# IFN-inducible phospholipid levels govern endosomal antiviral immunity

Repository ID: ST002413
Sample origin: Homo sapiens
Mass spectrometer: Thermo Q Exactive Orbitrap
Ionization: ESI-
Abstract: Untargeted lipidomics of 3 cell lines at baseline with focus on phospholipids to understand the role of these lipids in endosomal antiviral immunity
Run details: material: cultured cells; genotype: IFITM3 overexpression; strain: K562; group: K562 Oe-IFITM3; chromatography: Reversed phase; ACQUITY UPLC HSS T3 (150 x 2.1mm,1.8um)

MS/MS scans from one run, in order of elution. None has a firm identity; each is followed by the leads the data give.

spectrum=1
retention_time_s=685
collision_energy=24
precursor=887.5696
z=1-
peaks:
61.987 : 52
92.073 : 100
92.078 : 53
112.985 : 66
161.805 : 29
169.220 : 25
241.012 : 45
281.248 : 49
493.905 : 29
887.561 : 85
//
Composition C47H84O13P-; not identified further. This scan alone may not settle the call. Much of the strong signal is not assigned to this ion.

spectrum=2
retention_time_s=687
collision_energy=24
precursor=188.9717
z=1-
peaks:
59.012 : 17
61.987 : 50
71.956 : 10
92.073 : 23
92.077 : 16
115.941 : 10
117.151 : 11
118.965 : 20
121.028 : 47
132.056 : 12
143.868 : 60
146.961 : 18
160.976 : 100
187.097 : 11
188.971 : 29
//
Mass differences fit CO to 160.976, C2H2O to 146.961. Formula: undetermined. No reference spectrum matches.

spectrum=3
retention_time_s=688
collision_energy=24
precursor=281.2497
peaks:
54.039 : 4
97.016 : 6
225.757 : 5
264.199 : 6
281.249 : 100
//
Best ion formula, uncertain: C18H33O2-. This scan alone may not settle the call.

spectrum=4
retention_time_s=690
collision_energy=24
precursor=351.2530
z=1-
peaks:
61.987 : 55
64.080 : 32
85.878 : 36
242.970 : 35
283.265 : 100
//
Best ion formula, uncertain: C19H36NaO4-. Another ion of the same compound would help confirm this. Much of the strong signal is not assigned to this ion.

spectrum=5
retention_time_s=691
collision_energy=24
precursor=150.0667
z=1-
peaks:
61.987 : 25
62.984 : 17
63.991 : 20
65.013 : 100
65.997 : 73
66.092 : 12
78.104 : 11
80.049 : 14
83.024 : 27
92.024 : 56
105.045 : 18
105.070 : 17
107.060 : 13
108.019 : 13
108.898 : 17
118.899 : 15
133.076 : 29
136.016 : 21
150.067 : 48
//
Mass differences fit C3H6 to 108.019, HNCO to 107.060, CH3NO to 105.045. Ranked ion formulas (unconfirmed): C7H8N3O-, score 0.58. Under C7H8N3O-: main product ions: 108.019 C4H2N3O-, 105.045 C6H5N2-, 92.024 C4H2N3-, 80.049 C5H6N-, 65.997 C3NO-, 65.013 C3HN2-. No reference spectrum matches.

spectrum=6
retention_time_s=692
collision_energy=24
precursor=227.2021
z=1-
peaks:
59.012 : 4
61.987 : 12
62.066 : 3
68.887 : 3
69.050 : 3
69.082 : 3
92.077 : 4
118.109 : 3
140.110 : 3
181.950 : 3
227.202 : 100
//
Best ion formula, uncertain: C14H27O2-.

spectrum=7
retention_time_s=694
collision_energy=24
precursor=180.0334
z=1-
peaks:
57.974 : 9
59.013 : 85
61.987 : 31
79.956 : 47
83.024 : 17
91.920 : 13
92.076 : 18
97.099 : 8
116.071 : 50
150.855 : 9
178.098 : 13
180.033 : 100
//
Formula: undetermined. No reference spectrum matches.

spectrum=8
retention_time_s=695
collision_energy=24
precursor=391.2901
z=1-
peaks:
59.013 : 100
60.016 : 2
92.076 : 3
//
Ranked ion formulas (unconfirmed): C21H43O4S-, score 0.23. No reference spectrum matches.

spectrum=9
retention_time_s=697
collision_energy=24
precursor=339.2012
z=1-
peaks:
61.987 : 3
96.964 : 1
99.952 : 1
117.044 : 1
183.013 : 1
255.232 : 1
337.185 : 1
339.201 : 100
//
Best ion formula, uncertain: C19H31O3S-.

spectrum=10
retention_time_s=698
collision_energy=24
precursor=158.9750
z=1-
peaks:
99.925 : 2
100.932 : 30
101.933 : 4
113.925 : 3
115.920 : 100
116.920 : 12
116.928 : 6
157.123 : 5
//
Likely inorganic or metal-containing ion. Estimated probability 0.80.

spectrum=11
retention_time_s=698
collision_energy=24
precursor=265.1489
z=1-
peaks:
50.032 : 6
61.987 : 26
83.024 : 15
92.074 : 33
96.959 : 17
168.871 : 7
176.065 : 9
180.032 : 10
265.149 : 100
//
Best ion formula, uncertain: C12H25O4S-.

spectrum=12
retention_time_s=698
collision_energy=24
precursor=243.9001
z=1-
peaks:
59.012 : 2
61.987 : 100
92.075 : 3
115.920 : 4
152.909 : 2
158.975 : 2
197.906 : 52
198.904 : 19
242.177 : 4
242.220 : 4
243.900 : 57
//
Likely inorganic or metal-containing ion. Estimated probability 0.80.

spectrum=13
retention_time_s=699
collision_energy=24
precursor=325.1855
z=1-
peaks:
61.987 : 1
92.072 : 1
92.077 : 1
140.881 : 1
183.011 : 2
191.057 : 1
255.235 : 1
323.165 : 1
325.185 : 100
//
Composition C18H29O3S-; not identified further. This scan alone may not settle the call.

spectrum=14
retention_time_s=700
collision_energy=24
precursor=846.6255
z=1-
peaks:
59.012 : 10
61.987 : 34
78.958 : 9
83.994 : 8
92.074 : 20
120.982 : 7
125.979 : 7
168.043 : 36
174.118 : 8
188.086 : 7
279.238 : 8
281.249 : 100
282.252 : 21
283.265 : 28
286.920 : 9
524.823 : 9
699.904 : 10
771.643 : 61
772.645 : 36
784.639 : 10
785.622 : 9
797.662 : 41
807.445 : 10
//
Best ion formula, uncertain: C46H89NO10P-. This scan alone may not settle the call. Estimated probability 0.77.
Assigned peaks: 283.265 C18H35O2-; 281.249 C18H33O2-; 168.043 C4H11NO4P-; 78.958 O3P-; 59.012 C2H3O2-

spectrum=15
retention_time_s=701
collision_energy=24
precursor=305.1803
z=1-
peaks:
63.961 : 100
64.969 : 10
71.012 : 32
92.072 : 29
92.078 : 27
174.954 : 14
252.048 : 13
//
Ranked ion formulas (unconfirmed): C15H29O4S-, score 0.23. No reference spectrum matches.

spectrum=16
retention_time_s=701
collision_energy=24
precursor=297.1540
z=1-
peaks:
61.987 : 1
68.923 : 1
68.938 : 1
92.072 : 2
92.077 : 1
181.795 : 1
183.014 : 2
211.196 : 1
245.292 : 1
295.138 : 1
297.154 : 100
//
Composition C16H25O3S-; not identified further. This scan alone may not settle the call.

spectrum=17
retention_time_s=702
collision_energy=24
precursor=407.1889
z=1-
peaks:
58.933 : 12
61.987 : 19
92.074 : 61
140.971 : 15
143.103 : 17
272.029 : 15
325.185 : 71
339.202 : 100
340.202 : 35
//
Best ion formula, uncertain: C20H32NaO5S-. Another ion of the same compound would help confirm this. Estimated probability 0.65.
Assigned peaks: 339.202 C19H31O3S-

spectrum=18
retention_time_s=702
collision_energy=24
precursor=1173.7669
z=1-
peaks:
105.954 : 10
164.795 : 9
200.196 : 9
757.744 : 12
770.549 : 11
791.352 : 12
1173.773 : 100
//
Best ion formula, uncertain: C61H109N2O19-. Another ion of the same compound would help confirm this. Estimated probability 0.57.
Assigned peaks: 1173.773 C61H109N2O19- precursor; 791.352 C35H55N2O18-; 770.549 C42H76NO11-

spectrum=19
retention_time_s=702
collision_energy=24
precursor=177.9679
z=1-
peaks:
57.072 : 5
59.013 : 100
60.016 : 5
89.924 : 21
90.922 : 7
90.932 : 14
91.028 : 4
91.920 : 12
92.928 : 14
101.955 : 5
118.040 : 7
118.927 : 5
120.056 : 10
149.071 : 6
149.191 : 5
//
Likely inorganic or metal-containing ion. Estimated probability 0.80.
